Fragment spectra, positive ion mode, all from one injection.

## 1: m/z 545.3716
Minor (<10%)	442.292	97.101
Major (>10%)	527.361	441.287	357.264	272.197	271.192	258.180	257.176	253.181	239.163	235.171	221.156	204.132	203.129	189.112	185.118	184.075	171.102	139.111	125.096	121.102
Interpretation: Precursor loses H2O to 527.361. Assigned ions: 357.264 C20H37O5+, 239.163 C14H23O3+, 189.112 C9H17O4+, 171.102 C9H15O3+, 139.111 C9H15O+, 125.096 C8H13O+. Tentative composition C29H53O9+. RT = 6.9 min

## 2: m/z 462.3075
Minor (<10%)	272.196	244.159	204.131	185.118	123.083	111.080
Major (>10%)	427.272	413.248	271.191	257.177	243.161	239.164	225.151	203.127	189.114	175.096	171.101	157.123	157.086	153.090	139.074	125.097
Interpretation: Small ions: 125.097 C8H13O+. RT = 6.5 min

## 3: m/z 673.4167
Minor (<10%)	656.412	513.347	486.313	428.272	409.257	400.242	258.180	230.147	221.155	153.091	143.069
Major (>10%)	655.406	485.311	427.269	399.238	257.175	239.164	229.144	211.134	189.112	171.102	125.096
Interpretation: Precursor loses H2O to 655.406. Fragment formulas: 485.311 C26H45O8+, 427.269 C23H39O7+, 399.238 C21H35O7+, 257.175 C14H25O4+, 229.144 C12H21O4+, 189.112 C9H17O4+. Tentative composition C35H61O12+. RT = 7.0 min

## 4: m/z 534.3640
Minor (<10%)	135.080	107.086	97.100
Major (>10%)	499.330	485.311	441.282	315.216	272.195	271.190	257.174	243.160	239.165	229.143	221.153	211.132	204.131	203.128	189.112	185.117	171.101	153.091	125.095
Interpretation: Fragment formulas: 315.216 C17H31O5+, 271.190 C15H27O4+, 229.143 C12H21O4+, 203.128 C10H19O4+, 189.112 C9H17O4+, 125.095 C8H13O+. C27H52NO9+; most likely C27H48O9 as [M+NH4]+. No structure assigned. RT = 6.9 min

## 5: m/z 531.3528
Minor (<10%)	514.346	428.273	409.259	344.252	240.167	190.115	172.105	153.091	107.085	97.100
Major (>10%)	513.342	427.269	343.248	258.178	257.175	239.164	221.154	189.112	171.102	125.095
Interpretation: Precursor loses H2O to 513.342. Fragment formulas: 257.175 C14H25O4+, 189.112 C9H17O4+. Tentative composition C28H51O9+. RT = 6.6 min.
Chance of each structure for C28H50O9 [M+H]+: CC(C)(CO)COC(=O)CCCCCCCC(=O)OCC(C)(C)COC(=O)CCCCCCCC(=O)O (in silico), p=10%; something else, p=90%

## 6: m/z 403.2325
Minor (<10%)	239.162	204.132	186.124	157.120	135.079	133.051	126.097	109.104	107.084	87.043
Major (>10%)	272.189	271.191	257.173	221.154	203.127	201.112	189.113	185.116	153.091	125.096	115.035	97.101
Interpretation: Precursor loses C5H8O4 to 271.191, C6H10O4 to 257.173. Small ions: 97.101 C7H13+, 87.043 C4H7O2+. RT = 5.9 min

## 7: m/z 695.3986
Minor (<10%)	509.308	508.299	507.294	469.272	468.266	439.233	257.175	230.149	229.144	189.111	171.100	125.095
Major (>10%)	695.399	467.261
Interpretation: Tentative composition C35H60NaO12+. RT = 7.1 min

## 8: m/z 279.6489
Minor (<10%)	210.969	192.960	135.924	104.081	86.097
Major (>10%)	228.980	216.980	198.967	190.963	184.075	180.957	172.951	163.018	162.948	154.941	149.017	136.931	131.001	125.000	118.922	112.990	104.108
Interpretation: Not annotated. RT = 6.4 min

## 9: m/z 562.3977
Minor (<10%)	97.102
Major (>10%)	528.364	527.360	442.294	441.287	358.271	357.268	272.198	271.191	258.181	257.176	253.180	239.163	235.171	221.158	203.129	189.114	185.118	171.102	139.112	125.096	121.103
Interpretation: Precursor loses H2O + NH3 to 527.360. Small ions: 139.112 C9H15O+. RT = 6.9 min

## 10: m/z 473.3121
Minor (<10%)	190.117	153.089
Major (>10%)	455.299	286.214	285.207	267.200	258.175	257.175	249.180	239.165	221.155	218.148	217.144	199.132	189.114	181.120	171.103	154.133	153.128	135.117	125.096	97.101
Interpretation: Precursor loses H2O to 455.299. Small ions: 153.128 C10H17O+, 135.117 C10H15+, 125.096 C8H13O+. Candidate ion formulas, none certain: C26H41N4O4+ (score 0.23, explains 93%). RT = 6.5 min

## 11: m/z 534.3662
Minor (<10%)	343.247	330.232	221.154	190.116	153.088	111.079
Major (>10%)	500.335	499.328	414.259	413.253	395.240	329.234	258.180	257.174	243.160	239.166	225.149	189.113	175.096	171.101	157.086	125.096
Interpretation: Precursor loses H2O + NH3 to 499.328. Tentative composition C27H52NO9+. RT = 6.4 min

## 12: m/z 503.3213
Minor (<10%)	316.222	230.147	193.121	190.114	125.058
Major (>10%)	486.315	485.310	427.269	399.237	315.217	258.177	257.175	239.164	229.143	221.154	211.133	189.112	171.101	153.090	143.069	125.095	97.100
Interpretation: Precursor loses H2O to 485.310. Assigned ions: 485.310 C26H45O8+, 257.175 C14H25O4+, 229.143 C12H21O4+, 189.112 C9H17O4+, 171.101 C9H15O3+, 125.095 C8H13O+. Tentative composition C26H47O9+. RT = 6.2 min

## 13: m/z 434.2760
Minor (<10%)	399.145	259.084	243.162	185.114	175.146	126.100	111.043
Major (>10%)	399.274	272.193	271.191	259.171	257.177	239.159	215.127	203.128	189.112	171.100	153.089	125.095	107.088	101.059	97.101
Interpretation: C21H40NO8+; most likely C21H36O8 as [M+NH4]+. No structure assigned. A better scan would help confirm this. RT = 6.0 min.
Chance of each structure for C21H36O8 [M+NH4]+: CC(C)(COC(=O)CCCCCCCC(=O)O)COC(=O)CCCCCC(=O)O (in silico), p=17%; something else, p=83%

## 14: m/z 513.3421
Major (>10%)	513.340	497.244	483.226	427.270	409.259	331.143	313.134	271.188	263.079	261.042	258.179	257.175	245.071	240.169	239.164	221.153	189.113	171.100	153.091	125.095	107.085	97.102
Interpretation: Tentative composition C28H49O8+. RT = 6.7 min

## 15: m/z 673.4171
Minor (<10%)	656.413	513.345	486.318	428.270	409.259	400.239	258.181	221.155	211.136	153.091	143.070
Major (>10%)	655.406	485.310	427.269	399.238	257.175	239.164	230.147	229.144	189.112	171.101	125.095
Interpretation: Precursor loses H2O to 655.406. Fragment formulas: 485.310 C26H45O8+, 427.269 C23H39O7+, 257.175 C14H25O4+, 229.144 C12H21O4+, 189.112 C9H17O4+, 171.101 C9H15O3+. Tentative composition C35H61O12+. RT = 7.1 min

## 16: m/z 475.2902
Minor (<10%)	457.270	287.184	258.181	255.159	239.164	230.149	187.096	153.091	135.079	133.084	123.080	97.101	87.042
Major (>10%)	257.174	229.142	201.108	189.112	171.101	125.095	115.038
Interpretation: Tentative composition C24H43O9+. This ion alone may not settle the call. RT = 5.8 min

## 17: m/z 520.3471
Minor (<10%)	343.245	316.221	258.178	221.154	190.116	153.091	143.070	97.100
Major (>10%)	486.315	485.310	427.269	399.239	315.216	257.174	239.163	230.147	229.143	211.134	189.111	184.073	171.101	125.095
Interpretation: Precursor loses H2O + NH3 to 485.310. Small ions: 97.100 C7H13+. RT = 6.2 min

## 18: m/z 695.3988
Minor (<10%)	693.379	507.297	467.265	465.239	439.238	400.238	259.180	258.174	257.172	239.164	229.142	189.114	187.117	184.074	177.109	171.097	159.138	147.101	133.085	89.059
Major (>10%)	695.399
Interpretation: Small ions: 159.138 C9H19O2+, 89.059 C4H9O2+. RT = 7.0 min

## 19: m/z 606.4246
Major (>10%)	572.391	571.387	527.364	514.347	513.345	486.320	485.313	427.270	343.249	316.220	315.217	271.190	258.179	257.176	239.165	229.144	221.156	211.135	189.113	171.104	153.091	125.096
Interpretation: Precursor loses H2O + NH3 to 571.387. Tentative composition C31H60NO10+. A better scan would help confirm this. RT = 6.9 min

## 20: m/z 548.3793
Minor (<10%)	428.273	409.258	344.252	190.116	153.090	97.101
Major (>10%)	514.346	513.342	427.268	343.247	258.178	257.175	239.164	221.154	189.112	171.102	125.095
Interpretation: Precursor loses H2O + NH3 to 513.342. C28H54NO9+; most likely C28H50O9 as [M+NH4]+. No structure assigned. RT = 6.7 min

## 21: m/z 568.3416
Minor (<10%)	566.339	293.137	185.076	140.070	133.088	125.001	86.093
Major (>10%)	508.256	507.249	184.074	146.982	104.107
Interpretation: Main product ions: 184.074 C12H10NO+, 140.070 C7H10NO2+, 104.107 C5H14NO+. Probably LPC 22:6, C30H50NO7P, as [M+H]+. RT = 6.4 min

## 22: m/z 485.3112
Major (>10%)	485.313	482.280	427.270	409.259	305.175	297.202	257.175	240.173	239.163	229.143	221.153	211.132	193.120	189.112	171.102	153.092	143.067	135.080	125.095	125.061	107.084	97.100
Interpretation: Assigned ions: 257.175 C14H25O4+, 189.112 C9H17O4+, 171.102 C9H15O3+, 125.095 C8H13O+. Tentative composition C26H45O8+. RT = 6.2 min

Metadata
Sample origin: Homo sapiens
Instrument: maXis
Sample metadata: material: plasma
Dataset: S aureus infection biomarkers
Keywords: GNPS, Metabolomics, plasma, human
